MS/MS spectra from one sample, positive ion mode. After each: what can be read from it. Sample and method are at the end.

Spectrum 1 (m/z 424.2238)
279.1496 [1.00] "C18H19N2O+"
132.0809 [0.83] "C9H10N+"
251.1546 [0.49] "C17H19N2+"
120.0809 [0.47] "C8H10N+"
134.0966 [0.24] "C9H12N+"
277.1552 [0.23] "C15H21N2O3+"
280.1531 [0.12]
307.1445 [0.10] "C19H19N2O2+"
222.1281 [0.09] "C16H16N+"
286.2015 [0.05]
252.1581 [0.05]
133.0842 [0.04]
105.0701 [0.03]
268.1911 [0.02]
Interpretation: C24H30N3O4+; most likely C24H29N3O4 as [M+H]+. No structure assigned. Likely class: Carboxylic acids and derivatives. Confidence 0.85. Elutes at 258 s.

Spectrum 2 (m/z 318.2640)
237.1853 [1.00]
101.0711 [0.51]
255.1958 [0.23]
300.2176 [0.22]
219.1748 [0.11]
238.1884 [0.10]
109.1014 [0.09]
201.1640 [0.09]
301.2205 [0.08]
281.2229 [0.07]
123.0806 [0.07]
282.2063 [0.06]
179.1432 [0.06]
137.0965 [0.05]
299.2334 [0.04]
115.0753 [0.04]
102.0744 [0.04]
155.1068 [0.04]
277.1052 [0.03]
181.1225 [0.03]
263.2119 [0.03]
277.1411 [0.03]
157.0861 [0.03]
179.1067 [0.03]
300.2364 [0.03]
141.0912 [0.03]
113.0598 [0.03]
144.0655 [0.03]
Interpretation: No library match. No formula scored well. Small ions: 109.1014 C8H13+, 101.0711 C4H9N2O+. Elutes at 280 s.

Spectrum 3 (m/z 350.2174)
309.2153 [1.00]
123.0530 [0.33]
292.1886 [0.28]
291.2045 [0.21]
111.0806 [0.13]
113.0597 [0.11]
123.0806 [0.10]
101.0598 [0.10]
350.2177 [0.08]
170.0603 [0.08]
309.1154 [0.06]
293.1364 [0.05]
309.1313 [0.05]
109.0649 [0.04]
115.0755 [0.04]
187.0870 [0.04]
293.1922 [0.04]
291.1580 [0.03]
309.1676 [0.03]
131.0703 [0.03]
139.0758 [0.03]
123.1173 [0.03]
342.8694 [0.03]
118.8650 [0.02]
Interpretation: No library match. Formula candidates: C16H32NO7+ (score 0.64, explains 78%). Top candidate: [M+NH4]+ of C16H28O7. Assuming C16H32NO7+: fragments: 170.0603 C11H8NO+, 123.0806 C8H11O+, 113.0597 C6H9O2+, 111.0806 C7H11O+, 109.0649 C7H9O+, 101.0598 C5H9O2+. Elutes at 281 s.

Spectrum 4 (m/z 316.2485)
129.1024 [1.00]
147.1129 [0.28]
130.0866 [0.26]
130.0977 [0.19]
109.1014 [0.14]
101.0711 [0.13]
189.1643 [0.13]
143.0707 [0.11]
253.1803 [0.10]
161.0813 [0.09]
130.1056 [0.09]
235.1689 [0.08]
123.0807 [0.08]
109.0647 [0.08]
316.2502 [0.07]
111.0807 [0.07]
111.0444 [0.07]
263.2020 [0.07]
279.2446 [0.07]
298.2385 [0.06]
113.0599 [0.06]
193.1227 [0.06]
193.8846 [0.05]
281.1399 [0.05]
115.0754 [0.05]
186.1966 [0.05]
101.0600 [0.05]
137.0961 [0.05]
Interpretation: Ion formula C17H34NO4+; adduct and structure open. Elutes at 289 s.

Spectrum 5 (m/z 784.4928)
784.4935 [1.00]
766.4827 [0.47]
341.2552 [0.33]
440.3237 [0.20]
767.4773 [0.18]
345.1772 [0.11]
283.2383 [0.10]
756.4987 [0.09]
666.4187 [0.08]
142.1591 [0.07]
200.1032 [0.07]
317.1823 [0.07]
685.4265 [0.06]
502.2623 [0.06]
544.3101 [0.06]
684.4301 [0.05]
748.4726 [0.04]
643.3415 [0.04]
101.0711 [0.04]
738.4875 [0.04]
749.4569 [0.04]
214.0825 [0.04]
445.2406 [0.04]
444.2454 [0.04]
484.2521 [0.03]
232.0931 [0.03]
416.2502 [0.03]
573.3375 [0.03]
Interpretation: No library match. No formula scored well. Precursor loses H2O to 766.4827, CO to 756.4987. Small ions: 142.1591 C9H20N+, 101.0711 C4H9N2O+. Elutes at 291 s.

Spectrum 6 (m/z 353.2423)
353.2433 [1.00] "C17H34N2NaO4+ (precursor)"
123.0530 [0.66] "C4H8N2NaO+"
336.2151 [0.40] "C17H31NNaO4+ (loss of NH3)"
335.2310 [0.21] "C17H32N2NaO3+ (loss of H2O)"
165.0637 [0.07] "C6H10N2NaO2+"
253.1777 [0.06] "C13H26NaO3+"
337.2184 [0.05]
166.0478 [0.04] "C6H9NNaO3+"
124.0564 [0.02]
308.2219 [0.01]
254.1192 [0.01]
Interpretation: C17H34N2NaO4+; most likely C17H34N2O4 as [M+Na]+. No structure assigned. Likely class: Carboxylic acids and derivatives. This ion alone may not settle the call. Confidence 0.89. Elutes at 297 s.

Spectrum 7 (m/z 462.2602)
120.0809 [1.00] "C8H10N+"
303.1707 [0.90] "C17H23N2O3+"
259.1808 [0.49] "C16H23N2O+"
112.1122 [0.26] "C7H14N+"
190.0864 [0.21] "C11H12NO2+"
304.1742 [0.11]
156.1021 [0.08] "C8H14NO2+"
287.1758 [0.06] "C17H23N2O2+"
146.0965 [0.06] "C10H12N+"
260.1843 [0.06]
121.0843 [0.05]
271.2024 [0.05] "C14H27N2O3+"
331.1659 [0.04] "C18H23N2O4+"
275.1756 [0.03]
218.0816 [0.03]
123.0805 [0.02]
144.0810 [0.02]
Interpretation: C24H36N3O6+; most likely C24H35N3O6 as [M+H]+. No structure assigned. Likely class: Carboxylic acids and derivatives. Confidence 0.87. Elutes at 298 s.

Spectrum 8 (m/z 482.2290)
120.0809 [1.00] "C8H10N+"
337.1552 [0.36] "C20H21N2O3+"
293.1652 [0.30] "C19H21N2O+"
146.0966 [0.23] "C10H12N+"
190.0864 [0.18] "C11H12NO2+"
291.1707 [0.05] "C16H23N2O3+"
338.1585 [0.05]
121.0842 [0.04]
222.1284 [0.04]
144.0809 [0.04]
294.1688 [0.03]
113.0598 [0.02]
115.0754 [0.02]
Interpretation: C26H32N3O6+; most likely C26H31N3O6 as [M+H]+. No structure assigned. Confidence 0.87. Elutes at 300 s.

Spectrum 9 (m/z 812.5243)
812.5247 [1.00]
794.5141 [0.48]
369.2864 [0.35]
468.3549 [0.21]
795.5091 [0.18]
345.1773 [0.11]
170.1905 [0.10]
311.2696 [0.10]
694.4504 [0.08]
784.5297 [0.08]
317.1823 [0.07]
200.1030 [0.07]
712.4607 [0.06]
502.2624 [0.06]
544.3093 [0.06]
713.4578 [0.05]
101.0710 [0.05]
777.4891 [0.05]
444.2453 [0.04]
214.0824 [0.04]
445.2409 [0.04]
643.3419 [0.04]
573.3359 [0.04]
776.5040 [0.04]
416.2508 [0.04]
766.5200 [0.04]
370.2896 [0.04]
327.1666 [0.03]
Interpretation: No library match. No formula scored well. Precursor loses H2O to 794.5141, CO to 784.5297. Small ions: 170.1905 C11H24N+, 101.0710 C4H9N2O+. Elutes at 331 s.

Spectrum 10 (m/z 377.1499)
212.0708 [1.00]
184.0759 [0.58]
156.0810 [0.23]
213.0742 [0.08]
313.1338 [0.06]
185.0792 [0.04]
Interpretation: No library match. Formula candidates: C22H21N2O4+ (score 0.82, explains 82%). Top candidate: [M+H]+ of C22H20N2O4. Assuming C22H21N2O4+: peaks explained: 313.1338 C21H17N2O+, 212.0708 C13H10NO2+, 184.0759 C12H10NO+, 156.0810 C11H10N+. Elutes at 337 s.

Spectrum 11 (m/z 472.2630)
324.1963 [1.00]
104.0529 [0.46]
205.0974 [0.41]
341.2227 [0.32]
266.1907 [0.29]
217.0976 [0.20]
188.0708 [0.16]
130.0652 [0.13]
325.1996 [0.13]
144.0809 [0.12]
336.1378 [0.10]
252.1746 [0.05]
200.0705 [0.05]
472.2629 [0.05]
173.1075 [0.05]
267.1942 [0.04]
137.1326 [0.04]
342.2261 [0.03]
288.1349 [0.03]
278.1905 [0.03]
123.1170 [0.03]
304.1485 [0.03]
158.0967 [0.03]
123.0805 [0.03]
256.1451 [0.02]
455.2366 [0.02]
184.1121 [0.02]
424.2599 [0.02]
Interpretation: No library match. Formula candidates: C26H38N3O3S+ (score 0.84, explains 100%). Top candidate: [M+H]+ of C26H37N3O3S. Assuming C26H38N3O3S+: fragments: 341.2227 C21H29N2O2+, 336.1378 C16H22N3O3S+, 324.1963 C21H26NO2+, 217.0976 C12H13N2O2+, 205.0974 C11H13N2O2+, 200.0705 C12H10NO2+, 188.0708 C11H10NO2+, 173.1075 C11H13N2+, 144.0809 C10H10N+, 130.0652 C9H8N+, 104.0529 C4H10NS+. Elutes at 357 s.

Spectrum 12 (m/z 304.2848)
304.2849 [1.00] "C17H38NO3+ (precursor)"
256.2637 [0.12] "C16H34NO+ (loss of CH4O2)"
122.0813 [0.04] "C4H12NO3+"
286.2740 [0.01] "C17H36NO2+ (loss of H2O)"
118.0863 [0.01] "C5H12NO2+"
263.1259 [0.01]
164.9208 [0.01]
123.0805 [0.01] "C8H11O+"
169.0859 [0.01]
113.0599 [0.01] "C6H9O2+"
257.2672 [0.01]
101.0598 [0.01] "C5H9O2+"
127.0754 [0.01] "C7H11O2+"
109.0650 [0.01] "C7H9O+"
183.1019 [0.01]
Interpretation: Tentatively N,N-bis(2-hydroxyethyl)tridecan-1-amine oxide, CCCCCCCCCCCCC[N+]([O-])(CCO)CCO or a related isomer (C17H37NO3, [M+H]+). Confidence 0.66. Elutes at 368 s.
Chance of each structure for C17H37NO3 [M+H]+: 0.66 N,N-bis(2-hydroxyethyl)tridecan-1-amine oxide, CCCCCCCCCCCCC[N+]([O-])(CCO)CCO | 0.34 none of these

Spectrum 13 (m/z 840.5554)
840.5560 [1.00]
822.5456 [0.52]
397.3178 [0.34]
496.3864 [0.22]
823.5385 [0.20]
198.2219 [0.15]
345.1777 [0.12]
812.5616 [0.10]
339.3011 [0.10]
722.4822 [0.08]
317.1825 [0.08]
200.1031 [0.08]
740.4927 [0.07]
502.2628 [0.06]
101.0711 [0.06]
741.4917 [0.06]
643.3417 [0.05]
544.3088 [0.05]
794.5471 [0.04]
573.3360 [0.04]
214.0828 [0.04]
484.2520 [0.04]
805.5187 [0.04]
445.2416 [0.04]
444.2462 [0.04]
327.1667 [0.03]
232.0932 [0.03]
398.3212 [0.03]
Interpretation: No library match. No formula scored well. Precursor loses H2O to 822.5456, CO to 812.5616. Small ions: 101.0711 C4H9N2O+. Elutes at 369 s.

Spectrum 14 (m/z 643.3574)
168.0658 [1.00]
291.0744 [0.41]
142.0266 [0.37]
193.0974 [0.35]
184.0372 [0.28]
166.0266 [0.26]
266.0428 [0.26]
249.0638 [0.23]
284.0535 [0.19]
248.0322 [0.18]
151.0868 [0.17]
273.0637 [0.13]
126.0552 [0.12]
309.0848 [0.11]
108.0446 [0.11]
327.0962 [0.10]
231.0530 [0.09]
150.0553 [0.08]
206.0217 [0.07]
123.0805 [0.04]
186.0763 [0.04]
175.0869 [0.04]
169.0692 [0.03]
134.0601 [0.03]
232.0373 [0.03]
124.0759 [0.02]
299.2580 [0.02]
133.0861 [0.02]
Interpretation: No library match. No formula scored well. Small ions: 168.0658 C8H10NO3+, 151.0868 C8H11N2O+, 126.0552 C6H8NO2+, 108.0446 C6H6NO+. Elutes at 400 s.

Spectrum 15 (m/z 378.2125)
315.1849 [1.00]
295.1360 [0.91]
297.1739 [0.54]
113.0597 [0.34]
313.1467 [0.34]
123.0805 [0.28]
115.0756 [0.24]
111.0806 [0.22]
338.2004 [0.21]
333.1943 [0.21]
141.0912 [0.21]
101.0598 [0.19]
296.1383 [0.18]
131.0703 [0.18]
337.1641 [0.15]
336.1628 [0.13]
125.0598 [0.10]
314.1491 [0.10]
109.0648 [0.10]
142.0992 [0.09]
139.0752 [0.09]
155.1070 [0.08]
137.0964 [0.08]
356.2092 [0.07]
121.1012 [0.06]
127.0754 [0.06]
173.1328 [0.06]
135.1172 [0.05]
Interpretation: Best ion formula, uncertain: C17H32NO8+. Elutes at 401 s.

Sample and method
Organism: Mucilaginibacter sp. OK098
Mass spectrometer: Q Exactive
Preparation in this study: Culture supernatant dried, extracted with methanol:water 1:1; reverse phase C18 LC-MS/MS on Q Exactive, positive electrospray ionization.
Material: culture supernatant
Method: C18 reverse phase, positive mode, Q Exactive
Medium: R2A
Extract: methanol-water (1:1)
Strain: Mucilaginibacter sp. OK098
Dataset: Populus trees 153 microbial isolates
